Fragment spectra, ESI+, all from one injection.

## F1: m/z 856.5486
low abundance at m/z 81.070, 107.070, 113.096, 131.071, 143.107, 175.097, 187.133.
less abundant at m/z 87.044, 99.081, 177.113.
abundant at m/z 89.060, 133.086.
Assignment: By mass alone: 143.107 C8H15O2+, 133.086 C6H13O3+, 131.071 C6H11O3+, 99.081 C6H11O+, 89.060 C4H9O2+, 87.044 C4H7O2+, 81.070 C6H9+. Possible markers: 133.086 (polyethylene glycol unit), 89.060 (polyethylene glycol unit). No confident formula. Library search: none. tR 6.0 min.

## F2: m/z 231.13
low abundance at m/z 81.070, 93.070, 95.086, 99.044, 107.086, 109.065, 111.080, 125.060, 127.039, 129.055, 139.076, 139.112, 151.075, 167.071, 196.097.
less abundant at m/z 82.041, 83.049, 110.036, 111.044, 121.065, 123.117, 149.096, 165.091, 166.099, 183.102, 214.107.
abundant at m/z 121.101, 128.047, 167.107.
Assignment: No confident formula. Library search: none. tR 6.3 min.

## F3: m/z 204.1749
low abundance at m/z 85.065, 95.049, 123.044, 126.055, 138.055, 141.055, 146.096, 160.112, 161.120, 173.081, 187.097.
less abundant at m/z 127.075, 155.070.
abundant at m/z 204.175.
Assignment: By mass alone: 160.112 C11H14N+, 146.096 C10H12N+. No confident formula. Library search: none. tR 6.4 min.

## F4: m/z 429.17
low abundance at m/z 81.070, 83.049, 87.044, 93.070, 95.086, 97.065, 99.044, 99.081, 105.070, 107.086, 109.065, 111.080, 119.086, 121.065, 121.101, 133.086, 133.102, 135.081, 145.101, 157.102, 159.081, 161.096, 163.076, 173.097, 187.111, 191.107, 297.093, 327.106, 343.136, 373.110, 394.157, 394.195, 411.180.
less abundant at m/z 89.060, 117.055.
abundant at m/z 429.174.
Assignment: By mass alone: 157.102 C12H13+, 145.101 C11H13+, 135.081 C9H11O+, 133.102 C10H13+, 133.086 C6H13O3+, 121.101 C9H13+, 121.065 C8H9O+, 119.086 C9H11+, 117.055 C5H9O3+, 111.080 C7H11O+, 109.065 C7H9O+, 107.086 C8H11+, 105.070 C8H9+, 99.081 C6H11O+, 99.044 C5H7O2+, 97.065 C6H9O+, 95.086 C7H11+, 93.070 C7H9+, 89.060 C4H9O2+, 87.044 C4H7O2+, 83.049 C5H7O+, 81.070 C6H9+. Possible markers: 133.086 (polyethylene glycol unit), 89.060 (polyethylene glycol unit). No confident formula. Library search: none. tR 6.6 min.

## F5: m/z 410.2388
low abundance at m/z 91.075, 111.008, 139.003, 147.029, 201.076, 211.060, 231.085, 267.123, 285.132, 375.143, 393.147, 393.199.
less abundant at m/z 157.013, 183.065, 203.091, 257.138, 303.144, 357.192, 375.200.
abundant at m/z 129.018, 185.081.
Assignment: By mass alone: 157.013 C6H5O5+, 147.029 C5H7O5+, 129.018 C5H5O4+. No confident formula. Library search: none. tR 6.6 min.

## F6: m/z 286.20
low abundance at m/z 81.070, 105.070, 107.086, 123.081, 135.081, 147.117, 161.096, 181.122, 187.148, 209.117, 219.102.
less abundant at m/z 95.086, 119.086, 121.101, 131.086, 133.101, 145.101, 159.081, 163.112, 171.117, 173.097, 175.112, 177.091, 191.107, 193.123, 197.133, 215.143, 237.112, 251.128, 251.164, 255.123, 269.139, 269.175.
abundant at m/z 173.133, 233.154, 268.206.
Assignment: By mass alone: 123.081 C8H11O+, 121.101 C9H13+, 107.086 C8H11+, 95.086 C7H11+, 81.070 C6H9+. No confident formula. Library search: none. tR 6.7 min.

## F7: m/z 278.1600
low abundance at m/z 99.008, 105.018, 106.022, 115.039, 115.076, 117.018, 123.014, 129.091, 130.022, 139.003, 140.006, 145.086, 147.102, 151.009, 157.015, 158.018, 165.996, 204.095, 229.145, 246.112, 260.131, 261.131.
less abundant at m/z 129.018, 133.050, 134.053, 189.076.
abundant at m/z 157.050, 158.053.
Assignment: By mass alone: 147.102 C7H15O3+, 133.050 C5H9O4+, 129.091 C7H13O2+, 117.018 C4H5O4+, 105.018 C3H5O4+. No confident formula. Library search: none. tR 6.8 min.

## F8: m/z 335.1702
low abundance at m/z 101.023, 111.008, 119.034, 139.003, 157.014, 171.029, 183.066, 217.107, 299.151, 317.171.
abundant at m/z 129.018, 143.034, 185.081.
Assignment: By mass alone: 143.034 C6H7O4+, 129.018 C5H5O4+, 119.034 C4H7O4+, 101.023 C4H5O3+. No confident formula. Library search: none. tR 6.9 min.

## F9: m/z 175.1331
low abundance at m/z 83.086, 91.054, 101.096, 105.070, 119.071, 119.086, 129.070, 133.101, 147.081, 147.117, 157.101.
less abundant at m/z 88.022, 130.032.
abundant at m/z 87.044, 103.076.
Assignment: By mass alone: 103.076 C5H11O2+, 101.096 C6H13O+, 87.044 C4H7O2+, 83.086 C6H11+. No confident formula. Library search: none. tR 7.2 min.

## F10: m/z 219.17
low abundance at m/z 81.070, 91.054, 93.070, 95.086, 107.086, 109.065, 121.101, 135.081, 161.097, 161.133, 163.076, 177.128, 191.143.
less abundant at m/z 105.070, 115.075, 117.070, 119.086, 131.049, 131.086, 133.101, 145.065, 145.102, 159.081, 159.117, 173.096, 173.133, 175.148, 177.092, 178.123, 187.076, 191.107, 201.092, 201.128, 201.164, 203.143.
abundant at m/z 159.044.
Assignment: By mass alone: 115.075 C6H11O2+. No confident formula. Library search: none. tR 7.3 min.

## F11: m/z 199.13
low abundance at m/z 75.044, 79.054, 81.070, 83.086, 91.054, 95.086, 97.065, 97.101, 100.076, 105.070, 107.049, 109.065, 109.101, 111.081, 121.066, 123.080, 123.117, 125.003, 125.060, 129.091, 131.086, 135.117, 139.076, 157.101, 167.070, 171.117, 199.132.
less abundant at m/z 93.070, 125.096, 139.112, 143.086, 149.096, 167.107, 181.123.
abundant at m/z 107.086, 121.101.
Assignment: By mass alone: 139.076 C8H11O2+, 125.096 C8H13O+, 75.044 C3H7O2+. No confident formula. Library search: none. tR 7.4 min.

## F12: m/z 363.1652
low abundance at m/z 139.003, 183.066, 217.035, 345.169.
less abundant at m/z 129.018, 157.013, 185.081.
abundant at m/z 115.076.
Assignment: By mass alone: 157.013 C6H5O5+, 129.018 C5H5O4+, 115.076 C6H11O2+. No confident formula. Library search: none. tR 7.7 min.

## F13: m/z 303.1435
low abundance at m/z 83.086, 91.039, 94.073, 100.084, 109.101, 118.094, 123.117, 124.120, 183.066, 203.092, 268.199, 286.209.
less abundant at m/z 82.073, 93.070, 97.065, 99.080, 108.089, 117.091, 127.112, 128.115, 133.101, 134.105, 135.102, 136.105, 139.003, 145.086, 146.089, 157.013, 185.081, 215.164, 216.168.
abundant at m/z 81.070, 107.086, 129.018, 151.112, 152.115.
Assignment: By mass alone: 157.013 C6H5O5+, 151.112 C10H15O+, 145.086 C7H13O3+, 135.102 C6H15O3+, 133.101 C10H13+, 129.018 C5H5O4+, 127.112 C8H15O+, 123.117 C9H15+, 117.091 C6H13O2+, 109.101 C8H13+, 107.086 C8H11+, 99.080 C6H11O+, 97.065 C6H9O+, 93.070 C7H9+, 91.039 C3H7O3+, 83.086 C6H11+, 81.070 C6H9+. No confident formula. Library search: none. tR 7.7 min.

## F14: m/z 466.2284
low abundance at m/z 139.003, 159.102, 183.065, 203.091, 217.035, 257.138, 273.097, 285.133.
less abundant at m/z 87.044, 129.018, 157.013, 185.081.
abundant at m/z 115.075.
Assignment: By mass alone: 157.013 C6H5O5+, 129.018 C5H5O4+, 115.075 C6H11O2+, 87.044 C4H7O2+. No confident formula. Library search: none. tR 7.8 min.

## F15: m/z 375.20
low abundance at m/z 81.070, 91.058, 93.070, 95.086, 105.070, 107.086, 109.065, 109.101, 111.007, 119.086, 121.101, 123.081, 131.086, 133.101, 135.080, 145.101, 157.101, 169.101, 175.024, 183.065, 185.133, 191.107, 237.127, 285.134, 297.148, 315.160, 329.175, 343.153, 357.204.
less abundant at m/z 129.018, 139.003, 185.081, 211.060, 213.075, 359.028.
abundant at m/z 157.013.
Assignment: By mass alone: 157.013 C6H5O5+, 129.018 C5H5O4+, 109.101 C8H13+. No confident formula. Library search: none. tR 7.9 min.

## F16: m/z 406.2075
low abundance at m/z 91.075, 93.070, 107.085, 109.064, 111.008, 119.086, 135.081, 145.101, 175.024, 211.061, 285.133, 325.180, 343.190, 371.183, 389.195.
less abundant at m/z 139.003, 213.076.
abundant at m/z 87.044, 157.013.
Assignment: By mass alone: 157.013 C6H5O5+, 87.044 C4H7O2+. No confident formula. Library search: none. tR 8.1 min.

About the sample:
Source given for the study: environmental samples
MS platform: Q Exactive
Study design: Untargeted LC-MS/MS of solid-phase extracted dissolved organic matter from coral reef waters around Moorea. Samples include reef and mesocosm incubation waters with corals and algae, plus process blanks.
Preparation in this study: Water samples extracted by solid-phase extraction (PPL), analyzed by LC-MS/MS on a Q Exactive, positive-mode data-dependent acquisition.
Extract: solid-phase extraction (PPL)
Setting: coral reef, Moorea
Material: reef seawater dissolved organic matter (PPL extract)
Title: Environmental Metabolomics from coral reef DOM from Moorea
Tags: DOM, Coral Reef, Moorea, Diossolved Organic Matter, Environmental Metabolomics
